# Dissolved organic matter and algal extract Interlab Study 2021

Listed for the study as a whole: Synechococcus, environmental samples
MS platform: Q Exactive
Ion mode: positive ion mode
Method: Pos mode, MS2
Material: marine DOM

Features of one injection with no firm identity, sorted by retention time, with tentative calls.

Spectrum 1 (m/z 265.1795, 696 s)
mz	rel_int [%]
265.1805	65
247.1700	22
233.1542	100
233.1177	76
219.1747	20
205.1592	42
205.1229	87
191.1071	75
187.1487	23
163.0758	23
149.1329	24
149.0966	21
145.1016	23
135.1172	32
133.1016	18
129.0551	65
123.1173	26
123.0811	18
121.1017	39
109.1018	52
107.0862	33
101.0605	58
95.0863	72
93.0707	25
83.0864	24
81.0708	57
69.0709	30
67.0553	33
Composition C16H25O3+; not identified further. (p = 0.97).
Annotated peaks: 67.0553 = C5H7+ | 69.0709 = C5H9+ | 81.0708 = C6H9+ | 83.0864 = C6H11+ | 93.0707 = C7H9+ | 95.0863 = C7H11+ | 101.0605 = C5H9O2+ | 107.0862 = C8H11+ | 109.1018 = C8H13+ | 123.1173 = C9H15+ | 129.0551 = C6H9O3+ | 135.1172 = C10H15+ | 149.0966 = C10H13O+ | 149.1329 = C11H17+ | 163.0758 = C10H11O2+ | 187.1487 = C14H19+ loss of C2H6O3 | 205.1229 = C13H17O2+ loss of C3H8O | 247.1700 = C16H23O2+ loss of H2O | 265.1805 = precursor

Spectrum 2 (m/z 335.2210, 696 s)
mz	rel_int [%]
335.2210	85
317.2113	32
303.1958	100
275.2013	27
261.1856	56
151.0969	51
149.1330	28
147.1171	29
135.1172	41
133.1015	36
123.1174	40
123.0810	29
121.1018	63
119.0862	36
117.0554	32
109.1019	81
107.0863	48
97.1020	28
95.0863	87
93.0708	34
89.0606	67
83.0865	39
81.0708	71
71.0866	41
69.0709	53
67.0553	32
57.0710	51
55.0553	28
Ion formula probably C18H32NaO4+. (p = 0.54).
Annotated peaks: 55.0553 = C4H7+ | 57.0710 = C4H9+ | 67.0553 = C5H7+ | 69.0709 = C5H9+ | 71.0866 = C5H11+ | 81.0708 = C6H9+ | 83.0865 = C6H11+ | 93.0708 = C7H9+ | 95.0863 = C7H11+ | 97.1020 = C7H13+ | 107.0863 = C8H11+ | 109.1019 = C8H13+ | 117.0554 = C5H9O3+ | 119.0862 = C9H11+ | 123.1174 = C9H15+ | 135.1172 = C10H15+ | 147.1171 = C11H15+ | 149.1330 = C11H17+ | 151.0969 = C6H15O4+ | 261.1856 = C15H26NaO2+ loss of C3H6O2 | 275.2013 = C16H28NaO2+ loss of C2H4O2 | 303.1958 = C17H28NaO3+ loss of CH4O | 317.2113 = C18H30NaO3+ loss of H2O | 335.2210 = precursor

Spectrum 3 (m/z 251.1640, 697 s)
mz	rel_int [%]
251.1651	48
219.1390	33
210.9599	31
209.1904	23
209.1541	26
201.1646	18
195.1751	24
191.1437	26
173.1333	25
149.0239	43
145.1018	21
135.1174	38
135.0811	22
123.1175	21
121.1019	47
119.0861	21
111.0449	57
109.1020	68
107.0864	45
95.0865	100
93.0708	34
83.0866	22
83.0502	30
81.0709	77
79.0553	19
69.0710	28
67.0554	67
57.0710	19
Composition C15H23O3+; not identified further. This scan alone may not settle the call. (p = 0.97).
Annotated peaks: 57.0710 = C4H9+ | 67.0554 = C5H7+ | 69.0710 = C5H9+ | 79.0553 = C6H7+ | 81.0709 = C6H9+ | 83.0502 = C5H7O+ | 83.0866 = C6H11+ | 93.0708 = C7H9+ | 95.0865 = C7H11+ | 107.0864 = C8H11+ | 109.1020 = C8H13+ | 111.0449 = C6H7O2+ | 119.0861 = C9H11+ | 123.1175 = C9H15+ | 135.1174 = C10H15+ | 173.1333 = C13H17+ loss of C2H6O3 | 191.1437 = C13H19O+ loss of C2H4O2 | 195.1751 = C13H23O+ loss of C2O2 | 219.1390 = C14H19O2+ loss of CH4O | 251.1651 = precursor

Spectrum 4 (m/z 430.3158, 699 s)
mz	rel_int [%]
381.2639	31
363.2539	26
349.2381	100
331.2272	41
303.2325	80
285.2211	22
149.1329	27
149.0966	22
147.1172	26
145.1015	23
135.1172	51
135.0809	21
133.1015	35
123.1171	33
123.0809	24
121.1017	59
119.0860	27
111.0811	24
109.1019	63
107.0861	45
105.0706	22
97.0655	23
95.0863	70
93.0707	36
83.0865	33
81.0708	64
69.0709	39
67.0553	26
Low-mass fragments fit 149.1329 C11H17+, 147.1172 C11H15+, 135.1172 C10H15+, 123.1171 C9H15+, 119.0860 C9H11+, 109.1019 C8H13+, 107.0861 C8H11+, 105.0706 C8H9+, 95.0863 C7H11+, 93.0707 C7H9+, 83.0865 C6H11+, 81.0708 C6H9+, 69.0709 C5H9+, 67.0553 C5H7+. Formula: undetermined. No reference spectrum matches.

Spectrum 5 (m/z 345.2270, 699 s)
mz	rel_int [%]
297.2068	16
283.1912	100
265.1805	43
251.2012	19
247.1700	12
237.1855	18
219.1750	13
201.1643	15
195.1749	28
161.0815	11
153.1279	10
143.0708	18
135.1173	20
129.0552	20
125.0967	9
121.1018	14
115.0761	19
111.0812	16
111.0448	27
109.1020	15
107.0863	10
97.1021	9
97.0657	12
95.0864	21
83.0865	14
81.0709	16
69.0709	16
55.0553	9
Ion formula probably C18H33O6+. (p = 0.84).
Annotated peaks: 55.0553 = C4H7+ | 69.0709 = C5H9+ | 81.0709 = C6H9+ | 83.0865 = C6H11+ | 95.0864 = C7H11+ | 97.0657 = C6H9O+ | 97.1021 = C7H13+ | 107.0863 = C8H11+ | 109.1020 = C8H13+ | 111.0448 = C6H7O2+ | 111.0812 = C7H11O+ | 115.0761 = C6H11O2+ | 125.0967 = C8H13O+ | 129.0552 = C6H9O3+ | 135.1173 = C10H15+ | 143.0708 = C7H11O3+ | 153.1279 = C10H17O+ | 161.0815 = C7H13O4+ | 195.1749 = C13H23O+ | 201.1643 = C15H21+ | 219.1750 = C15H23O+ | 247.1700 = C16H23O2+ loss of C2H10O4 | 283.1912 = C16H27O4+ loss of C2H6O2

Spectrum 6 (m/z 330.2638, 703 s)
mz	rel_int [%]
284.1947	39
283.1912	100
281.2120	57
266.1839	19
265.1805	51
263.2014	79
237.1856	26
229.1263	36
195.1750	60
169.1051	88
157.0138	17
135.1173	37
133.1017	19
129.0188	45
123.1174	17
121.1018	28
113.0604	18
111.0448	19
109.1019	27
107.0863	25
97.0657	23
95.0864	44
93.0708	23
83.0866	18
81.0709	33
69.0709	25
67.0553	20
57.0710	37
Ion formula probably C18H36NO4+. This ion alone may not settle the call. (p = 0.71).
Annotated peaks: 57.0710 = C4H9+ | 67.0553 = C5H7+ | 69.0709 = C5H9+ | 81.0709 = C6H9+ | 83.0866 = C6H11+ | 93.0708 = C7H9+ | 95.0864 = C7H11+ | 97.0657 = C6H9O+ | 107.0863 = C8H11+ | 109.1019 = C8H13+ | 111.0448 = C6H7O2+ | 113.0604 = C6H9O2+ | 123.1174 = C9H15+ | 129.0188 = C5H5O4+ | 135.1173 = C10H15+ | 195.1750 = C13H23O+ | 237.1856 = C15H25O2+ loss of C3H11NO2 | 263.2014 = C17H27O2+ loss of CH9NO2 | 281.2120 = C17H29O3+ loss of CH7NO

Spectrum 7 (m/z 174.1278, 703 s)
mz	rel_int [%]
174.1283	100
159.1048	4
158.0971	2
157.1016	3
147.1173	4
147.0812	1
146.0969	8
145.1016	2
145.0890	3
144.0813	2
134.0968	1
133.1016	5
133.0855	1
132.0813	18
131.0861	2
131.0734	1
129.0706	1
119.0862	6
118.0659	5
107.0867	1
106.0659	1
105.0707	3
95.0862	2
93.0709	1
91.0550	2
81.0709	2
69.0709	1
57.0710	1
C12H16N+; most likely C12H15N as [M+H]+. No structure assigned. (p = 0.73).
Annotated peaks: 57.0710 = C4H9+ | 69.0709 = C5H9+ | 81.0709 = C6H9+ loss of C6H7N | 91.0550 = C7H7+ loss of C5H9N | 93.0709 = C7H9+ loss of C5H7N | 95.0862 = C7H11+ loss of C5H5N | 105.0707 = C8H9+ loss of C4H7N | 106.0659 = C7H8N+ loss of C5H8 | 107.0867 = C8H11+ loss of C4H5N | 118.0659 = C8H8N+ loss of C4H8 | 119.0862 = C9H11+ loss of C3H5N | 129.0706 = C10H9+ loss of C2H7N | 131.0861 = C10H11+ loss of C2H5N | 132.0813 = C9H10N+ loss of C3H6 | 134.0968 = C9H12N+ loss of C3H4 | 144.0813 = C10H10N+ loss of C2H6 | 146.0969 = C10H12N+ loss of C2H4 | 147.1173 = C11H15+ loss of HCN | 157.1016 = C12H13+ loss of NH3 | 158.0971 = C11H12N+ loss of CH4 | 159.1048 = C11H13N+• | 174.1283 = precursor

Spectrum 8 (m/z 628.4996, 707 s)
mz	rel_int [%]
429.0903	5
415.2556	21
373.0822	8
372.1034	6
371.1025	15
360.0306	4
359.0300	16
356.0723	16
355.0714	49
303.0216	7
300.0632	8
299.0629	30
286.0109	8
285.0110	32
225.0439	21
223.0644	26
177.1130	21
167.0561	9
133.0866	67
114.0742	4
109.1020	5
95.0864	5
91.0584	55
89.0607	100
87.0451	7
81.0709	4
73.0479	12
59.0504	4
Composition C32H70NO10+; not identified further. This scan alone may not settle the call.

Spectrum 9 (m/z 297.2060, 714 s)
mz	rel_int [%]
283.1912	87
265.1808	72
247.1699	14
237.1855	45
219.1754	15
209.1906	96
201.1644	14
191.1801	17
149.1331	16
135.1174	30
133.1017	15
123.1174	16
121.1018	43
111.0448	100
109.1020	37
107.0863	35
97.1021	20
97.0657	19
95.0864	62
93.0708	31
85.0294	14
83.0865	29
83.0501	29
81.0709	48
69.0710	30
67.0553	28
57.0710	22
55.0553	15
C17H29O4+; most likely C17H28O4 as [M+H]+. No structure assigned. (p = 0.85).
Annotated peaks: 55.0553 = C4H7+ | 57.0710 = C4H9+ | 67.0553 = C5H7+ | 69.0710 = C5H9+ | 81.0709 = C6H9+ | 83.0501 = C5H7O+ | 83.0865 = C6H11+ | 85.0294 = C4H5O2+ | 93.0708 = C7H9+ | 95.0864 = C7H11+ | 97.0657 = C6H9O+ | 97.1021 = C7H13+ | 107.0863 = C8H11+ | 109.1020 = C8H13+ | 111.0448 = C6H7O2+ | 123.1174 = C9H15+ | 135.1174 = C10H15+ | 149.1331 = C11H17+ | 191.1801 = C14H23+ | 201.1644 = C15H21+ loss of C2H8O4 | 209.1906 = C14H25O+ loss of C3H4O3 | 219.1754 = C15H23O+ loss of C2H6O3 | 265.1808 = C16H25O3+ loss of CH4O | 283.1912 = C16H27O4+ loss of CH2

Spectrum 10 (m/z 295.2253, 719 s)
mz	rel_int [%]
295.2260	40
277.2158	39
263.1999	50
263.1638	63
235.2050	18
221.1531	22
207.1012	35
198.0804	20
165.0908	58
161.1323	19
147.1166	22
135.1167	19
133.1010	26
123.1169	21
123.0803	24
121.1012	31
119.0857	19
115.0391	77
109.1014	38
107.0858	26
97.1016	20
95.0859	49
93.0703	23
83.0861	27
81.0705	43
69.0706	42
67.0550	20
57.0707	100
Mass differences fit H2O to 277.2158, CH4O to 263.1999, C2H4O2 to 235.2050. Low-mass fragments fit 119.0857 C9H11+, 115.0391 C5H7O3+, 109.1014 C8H13+, 107.0858 C8H11+, 97.1016 C7H13+, 95.0859 C7H11+, 93.0703 C7H9+, 83.0861 C6H11+, 81.0705 C6H9+, 69.0706 C5H9+, 67.0550 C5H7+, 57.0707 C4H9+. Formula: undetermined. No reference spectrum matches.

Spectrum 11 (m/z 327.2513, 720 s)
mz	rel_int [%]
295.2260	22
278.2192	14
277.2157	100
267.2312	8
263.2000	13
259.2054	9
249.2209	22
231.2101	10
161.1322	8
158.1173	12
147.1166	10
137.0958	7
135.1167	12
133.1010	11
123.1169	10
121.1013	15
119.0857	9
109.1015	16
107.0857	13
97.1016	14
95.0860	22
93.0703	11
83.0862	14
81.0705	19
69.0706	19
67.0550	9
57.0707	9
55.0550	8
Mass differences fit CH4O to 295.2260. Low-mass fragments fit 119.0857 C9H11+, 109.1015 C8H13+, 107.0857 C8H11+, 97.1016 C7H13+, 95.0860 C7H11+, 93.0703 C7H9+, 83.0862 C6H11+, 81.0705 C6H9+, 69.0706 C5H9+, 67.0550 C5H7+, 57.0707 C4H9+, 55.0550 C4H7+. Formula: undetermined. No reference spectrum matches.

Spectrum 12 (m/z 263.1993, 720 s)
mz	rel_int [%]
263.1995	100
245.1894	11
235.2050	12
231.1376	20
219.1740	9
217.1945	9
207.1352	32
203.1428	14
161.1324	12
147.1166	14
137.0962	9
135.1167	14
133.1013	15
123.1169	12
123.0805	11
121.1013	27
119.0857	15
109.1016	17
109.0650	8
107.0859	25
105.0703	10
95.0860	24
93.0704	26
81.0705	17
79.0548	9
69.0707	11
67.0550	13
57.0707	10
Ion formula probably C13H23N6+. The call may need more than this one scan. (p = 0.71).
Annotated peaks: 57.0707 = C4H9+ | 67.0550 = C5H7+ | 69.0707 = C5H9+ | 79.0548 = C6H7+ | 81.0705 = C6H9+ | 93.0704 = C7H9+ | 95.0860 = C7H11+ | 105.0703 = C8H9+ | 107.0859 = C8H11+ | 109.0650 = C5H7N3+• | 109.1016 = C8H13+ | 119.0857 = C9H11+ | 123.1169 = C9H15+ | 137.0962 = C7H11N3+• | 203.1428 = C12H17N3+• | 263.1995 = precursor
Chance of each structure for C13H22N6 [M+H]+: CC(C)(C)Nc1nc(NC2CC2)nc(NC2CC2)n1 (in silico) (0.10) | not listed (0.90)

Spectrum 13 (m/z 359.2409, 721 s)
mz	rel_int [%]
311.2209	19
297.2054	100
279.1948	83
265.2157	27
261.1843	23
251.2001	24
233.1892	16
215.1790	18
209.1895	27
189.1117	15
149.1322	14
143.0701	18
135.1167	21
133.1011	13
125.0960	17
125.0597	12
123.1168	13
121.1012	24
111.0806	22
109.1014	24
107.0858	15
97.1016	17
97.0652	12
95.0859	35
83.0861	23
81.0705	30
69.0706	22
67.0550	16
Low-mass fragments fit 109.1014 C8H13+, 107.0858 C8H11+, 97.1016 C7H13+, 95.0859 C7H11+, 83.0861 C6H11+, 81.0705 C6H9+, 69.0706 C5H9+, 67.0550 C5H7+. Formula: undetermined. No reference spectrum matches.

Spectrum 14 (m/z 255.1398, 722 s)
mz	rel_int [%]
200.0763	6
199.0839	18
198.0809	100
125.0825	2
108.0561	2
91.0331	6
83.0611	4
Ion formula probably C17H19O2+. May be an in-source fragment. Much of the strong signal is not assigned to this ion.

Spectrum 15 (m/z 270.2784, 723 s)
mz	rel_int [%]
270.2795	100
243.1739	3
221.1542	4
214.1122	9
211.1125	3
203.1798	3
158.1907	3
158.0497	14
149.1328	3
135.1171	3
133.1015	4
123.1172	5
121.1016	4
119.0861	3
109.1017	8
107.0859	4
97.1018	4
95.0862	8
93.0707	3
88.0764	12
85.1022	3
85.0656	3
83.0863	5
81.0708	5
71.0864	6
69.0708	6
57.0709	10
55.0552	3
Low-mass fragments fit 97.1018 C7H13+, 88.0764 C4H10NO+, 85.1022 C6H13+, 85.0656 C5H9O+, 83.0863 C6H11+, 71.0864 C5H11+, 69.0708 C5H9+, 57.0709 C4H9+, 55.0552 C4H7+. Formula: undetermined. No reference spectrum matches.
